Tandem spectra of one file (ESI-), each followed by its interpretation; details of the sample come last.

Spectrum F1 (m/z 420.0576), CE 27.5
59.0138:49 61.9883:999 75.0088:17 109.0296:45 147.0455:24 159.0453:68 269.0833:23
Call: Tentative formulas, best first: C18H14NO11- (score 0.88, explains 100%). Assuming C18H14NO11-: assigned ions: 159.0453 C10H7O2-, 109.0296 C6H5O2-, 59.0138 C2H3O2-.

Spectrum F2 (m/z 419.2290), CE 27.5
55.0191:15 57.0349:16 59.0138:375[C2H3O2-] 61.9887:14 69.0351:13 71.0139:174[C3H3O2-] 72.9935:15 73.0295:48[C3H5O2-] 75.0087:31[C2H3O3-] 83.0138:37[C4H3O2-] 85.0295:84[C4H5O2-] 87.0088:36[C3H3O3-] 89.0252:12 95.0145:14 97.0303:15 99.0088:24 101.0245:84[C4H5O3-] 111.0093:10 113.0246:31[C5H5O3-] 119.0356:9 119.0509:12 124.0174:15 125.0247:24 169.1608:17 197.1559:19 215.1652:449[C12H23O3-] 216.1688:34 227.1657:10 229.1808:14 257.1760:13 317.1747:26 359.2076:273[C18H31O7- (C2H4O2 lost)] 360.2101:36 377.2181:682 378.2217:86 419.2285:999[precursor]
Call: Composition C20H35O9-; not identified further. (p = 1.00).

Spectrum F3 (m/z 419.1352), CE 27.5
59.0139:999[C2H3O2-] 60.0174:15 71.0139:70[C3H3O2-] 72.9933:19 73.0295:31 75.0088:240[C2H3O3-] 83.0141:14 85.0297:29 99.0089:11 101.0246:53[C4H5O3-] 109.0298:11 113.0248:27 161.0460:11 172.0531:65 187.0407:17 191.0355:12 197.1554:13 199.0404:33 200.0484:20 204.0434:13 227.0349:53[C13H7O4-] 228.0443:39 229.1233:234[C15H17O2-] 230.1270:25 255.1397:18 257.1191:40[C16H17O3-] 257.1765:15 273.1140:30 273.1502:17 287.1308:13 299.1290:185[C18H19O4-] 300.1327:29 331.1199:25 331.1567:22 377.2170:16 377.2580:19
Call: Best ion formula, uncertain: C21H23O9-. (p = 0.79).

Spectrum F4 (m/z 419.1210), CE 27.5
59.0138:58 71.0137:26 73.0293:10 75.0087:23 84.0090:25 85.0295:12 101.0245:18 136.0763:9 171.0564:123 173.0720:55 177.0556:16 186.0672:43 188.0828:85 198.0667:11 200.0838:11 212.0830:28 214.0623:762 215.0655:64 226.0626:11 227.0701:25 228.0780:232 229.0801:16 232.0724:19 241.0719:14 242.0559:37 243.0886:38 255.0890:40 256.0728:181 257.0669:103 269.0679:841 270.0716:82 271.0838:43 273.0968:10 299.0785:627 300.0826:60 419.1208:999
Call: By mass alone: 171.0564 C10H7N2O-, 59.0138 C2H3O2-.

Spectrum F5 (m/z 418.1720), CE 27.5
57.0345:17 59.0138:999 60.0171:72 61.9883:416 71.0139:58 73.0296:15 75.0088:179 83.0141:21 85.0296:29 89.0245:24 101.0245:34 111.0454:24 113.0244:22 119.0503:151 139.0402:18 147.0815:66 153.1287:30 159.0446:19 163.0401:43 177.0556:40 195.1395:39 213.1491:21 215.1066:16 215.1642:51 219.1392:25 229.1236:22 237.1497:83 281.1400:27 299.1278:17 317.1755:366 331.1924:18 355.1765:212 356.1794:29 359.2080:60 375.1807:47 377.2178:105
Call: By mass alone: 119.0503 C8H7O-, 75.0088 C2H3O3-, 71.0139 C3H3O2-, 59.0138 C2H3O2-.

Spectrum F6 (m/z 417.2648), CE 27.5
117.0347:177[C8H5O-] 119.0503:78[C8H7O-] 121.0297:12 145.0296:999[C9H5O2-] 146.0330:59 163.0401:50[C9H7O3-] 271.2279:83[C16H31O3-] 399.2538:10 417.2648:241[precursor]
Call: [M-H]- of C25H38O5; probably O=C(O)CCCCCCCCCCCCCCCOC(=O)C=Cc1ccc(O)cc1 or a near isomer. Likely class: Cinnamic acids and derivatives. (p = 0.75).
Ranked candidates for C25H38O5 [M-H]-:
O=C(O)CCCCCCCCCCCCCCCOC(=O)C=Cc1ccc(O)cc1: 0.75
not listed: 0.25

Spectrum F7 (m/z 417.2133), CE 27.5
55.0188:29[C3H3O-] 57.0345:38[C3H5O-] 58.0059:14 59.0139:339[C2H3O2-] 71.0139:304[C3H3O2-] 72.9931:18 73.0295:85[C3H5O2-] 75.0088:71[C2H3O3-] 83.0139:69[C4H3O2-] 83.0504:13 85.0296:151[C4H5O2-] 87.0089:29[C3H3O3-] 89.0245:59[C3H5O3-] 95.0139:29[C5H3O2-] 99.0089:46[C4H3O3-] 101.0245:237[C4H5O3-] 113.0247:94[C5H5O3-] 119.0351:27[C4H7O4-] 125.0609:29[C7H9O2-] 135.0454:20 145.0298:22 161.0244:25 161.0457:26 183.0451:19 211.0769:31[C14H11O2-] 227.0351:512[C13H7O4-] 228.0383:46 237.1507:15 255.0301:653 256.0359:104 263.1135:14 284.0327:623 285.0392:178 286.0438:25 373.2234:19 417.2120:999[precursor]
Call: C20H33O9-; most likely C19H32O7 as [M+HCOO]-. No structure assigned. (p = 0.85).

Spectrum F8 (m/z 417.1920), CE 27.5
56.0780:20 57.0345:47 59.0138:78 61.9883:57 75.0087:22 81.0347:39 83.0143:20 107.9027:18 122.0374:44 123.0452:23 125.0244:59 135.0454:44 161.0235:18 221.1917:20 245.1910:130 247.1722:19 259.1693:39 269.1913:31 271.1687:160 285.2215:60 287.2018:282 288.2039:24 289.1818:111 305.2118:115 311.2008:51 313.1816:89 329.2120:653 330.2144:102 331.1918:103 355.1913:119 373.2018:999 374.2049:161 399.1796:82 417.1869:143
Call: C23H29O7-; most likely C23H30O7 as [M-H]-. No structure assigned.

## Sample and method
Organism listed for the study: Nephrolepis auriculata
Instrument: Q Exactive
Project: Reference metabolome of Nephrolepis auriculata, several tissues, redundant spectra removed
